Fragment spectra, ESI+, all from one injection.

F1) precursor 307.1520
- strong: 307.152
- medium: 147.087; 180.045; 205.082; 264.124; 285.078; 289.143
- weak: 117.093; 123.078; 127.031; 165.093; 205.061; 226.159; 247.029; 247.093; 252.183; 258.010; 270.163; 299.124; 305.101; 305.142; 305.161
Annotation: The ion is C17H23O5+. A better scan would help confirm this. Eluted at 2.9 min.

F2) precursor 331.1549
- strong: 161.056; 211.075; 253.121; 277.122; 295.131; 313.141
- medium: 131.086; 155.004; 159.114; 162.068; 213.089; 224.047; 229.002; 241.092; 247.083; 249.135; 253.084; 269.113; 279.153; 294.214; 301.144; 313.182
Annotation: Likely formula C19H22O5 ([M+H]+, ion C19H23O5+). Eluted at 2.9 min.

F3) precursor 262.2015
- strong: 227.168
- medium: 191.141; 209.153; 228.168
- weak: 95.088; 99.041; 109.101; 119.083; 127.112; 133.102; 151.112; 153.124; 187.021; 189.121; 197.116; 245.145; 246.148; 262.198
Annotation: The ion is C13H28NO4+. A better scan would help confirm this. Eluted at 2.9 min.

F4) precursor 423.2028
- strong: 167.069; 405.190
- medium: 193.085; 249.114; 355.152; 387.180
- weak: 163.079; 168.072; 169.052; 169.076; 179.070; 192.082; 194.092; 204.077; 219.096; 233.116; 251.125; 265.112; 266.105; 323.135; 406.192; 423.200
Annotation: Tentatively 5,5'-Dimethoxysecoisolariciresinol, COc1cc(CC(CO)C(CO)Cc2cc(OC)c(O)c(OC)c2)cc(OC)c1O (C22H30O8, [M+H]+). Likely class: Dibenzylbutane lignans. Eluted at 2.9 min.
Peak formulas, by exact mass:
  167.069 C9H11O3+
  179.070 C10H11O3+
  193.085 C11H13O3+
  233.116 C14H17O3+
  355.152 C21H23O5+ (CH8O3 lost)
  387.180 C22H27O6+ (2 H2O lost)
  405.190 C22H29O7+ (H2O lost)
  423.200 C22H31O8+ (precursor)
Chance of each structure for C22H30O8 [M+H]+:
  5,5'-Dimethoxysecoisolariciresinol, COc1cc(CC(CO)C(CO)Cc2cc(OC)c(O)c(OC)c2)cc(OC)c1O 0.53
  none of these 0.47

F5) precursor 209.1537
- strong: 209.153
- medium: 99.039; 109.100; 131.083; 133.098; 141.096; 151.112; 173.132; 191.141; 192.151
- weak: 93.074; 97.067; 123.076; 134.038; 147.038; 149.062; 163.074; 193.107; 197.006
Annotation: Likely formula C13H20O2 ([M+H]+, ion C13H21O2+). Eluted at 2.9 min.

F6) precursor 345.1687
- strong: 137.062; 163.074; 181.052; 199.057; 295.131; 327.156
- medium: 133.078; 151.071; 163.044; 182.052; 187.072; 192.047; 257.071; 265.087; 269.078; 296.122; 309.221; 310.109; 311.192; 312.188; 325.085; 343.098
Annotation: Likely formula C20H24O5 ([M+H]+, ion C20H25O5+). Some main peaks are unassigned, so the spectrum may be mixed. Eluted at 2.9 min.

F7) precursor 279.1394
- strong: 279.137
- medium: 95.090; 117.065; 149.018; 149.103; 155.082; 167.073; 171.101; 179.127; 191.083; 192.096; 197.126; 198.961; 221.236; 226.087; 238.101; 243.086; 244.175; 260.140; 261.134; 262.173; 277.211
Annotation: Tentative composition C19H19O2+. A better scan would help confirm this. Some main peaks are unassigned, so the spectrum may be mixed. Eluted at 2.9 min.

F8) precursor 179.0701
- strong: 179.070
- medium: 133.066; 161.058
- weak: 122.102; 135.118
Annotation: The ion is C10H11O3+. A better scan would help confirm this. Eluted at 2.9 min.

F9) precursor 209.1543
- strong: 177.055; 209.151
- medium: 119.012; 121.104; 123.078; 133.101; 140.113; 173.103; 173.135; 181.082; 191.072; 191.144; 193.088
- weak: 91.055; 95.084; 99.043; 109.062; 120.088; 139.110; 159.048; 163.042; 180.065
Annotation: Precursor loses H2O to 191.144. Small ions: 91.055 C7H7+. Commonly read as 91.055 (benzyl or tropylium), though other structures fit. Eluted at 3.0 min.

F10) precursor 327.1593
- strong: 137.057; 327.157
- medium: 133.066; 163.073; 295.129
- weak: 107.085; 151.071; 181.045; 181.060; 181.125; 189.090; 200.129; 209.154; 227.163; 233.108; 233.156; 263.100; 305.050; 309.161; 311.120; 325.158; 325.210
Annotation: The ion is C20H23O4+. Eluted at 3.0 min.

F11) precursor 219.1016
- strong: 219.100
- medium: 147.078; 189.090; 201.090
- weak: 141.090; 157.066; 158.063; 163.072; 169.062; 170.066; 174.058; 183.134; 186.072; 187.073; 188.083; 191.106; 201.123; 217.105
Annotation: Tentative composition C13H15O3+. Eluted at 3.0 min.

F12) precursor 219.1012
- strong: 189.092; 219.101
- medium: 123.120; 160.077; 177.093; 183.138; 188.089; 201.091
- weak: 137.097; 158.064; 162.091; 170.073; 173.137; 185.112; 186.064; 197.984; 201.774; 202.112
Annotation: Likely formula C13H14O3 ([M+H]+, ion C13H15O3+). Eluted at 3.0 min.

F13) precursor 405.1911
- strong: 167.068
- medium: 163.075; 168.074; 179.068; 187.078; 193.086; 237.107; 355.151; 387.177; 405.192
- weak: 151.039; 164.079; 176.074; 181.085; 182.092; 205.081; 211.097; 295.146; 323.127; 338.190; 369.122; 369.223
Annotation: The ion is C22H29O7+. A better scan would help confirm this. Some main peaks are unassigned, so the spectrum may be mixed. Eluted at 3.0 min.

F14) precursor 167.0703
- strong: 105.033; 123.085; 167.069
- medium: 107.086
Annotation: Likely formula C9H10O3 ([M+H]+, ion C9H11O3+). Eluted at 3.0 min.
Peak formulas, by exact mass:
  105.033 C7H5O+ (C2H6O2 lost)
  167.069 C9H11O3+ (precursor)
Chance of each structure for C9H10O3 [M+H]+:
  2-Hydroxyethyl benzoate, O=C(OCCO)c1ccccc1 0.30
  spiro[1,3-dioxolane-2,5'-bicyclo[4.1.0]hept-3-ene]-2'-one, O=C1C=CC2(OCCO2)C2CC12 0.06
  none of these 0.64

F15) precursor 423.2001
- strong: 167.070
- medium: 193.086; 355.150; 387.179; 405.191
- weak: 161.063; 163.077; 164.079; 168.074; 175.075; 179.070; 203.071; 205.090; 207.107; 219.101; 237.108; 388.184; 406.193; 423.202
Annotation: Tentatively 5,5'-Dimethoxysecoisolariciresinol, COc1cc(CC(CO)C(CO)Cc2cc(OC)c(O)c(OC)c2)cc(OC)c1O (C22H30O8, [M+H]+). Eluted at 3.0 min.
Peak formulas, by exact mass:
  167.070 C9H11O3+
  175.075 C11H11O2+
  179.070 C10H11O3+
  193.086 C11H13O3+
  387.179 C22H27O6+ (2 H2O lost)
  405.191 C22H29O7+ (H2O lost)
  423.202 C22H31O8+ (precursor)
Chance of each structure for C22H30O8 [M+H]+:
  5,5'-Dimethoxysecoisolariciresinol, COc1cc(CC(CO)C(CO)Cc2cc(OC)c(O)c(OC)c2)cc(OC)c1O 0.56
  none of these 0.44

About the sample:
Instrument: maXis
Run type: blank
Study: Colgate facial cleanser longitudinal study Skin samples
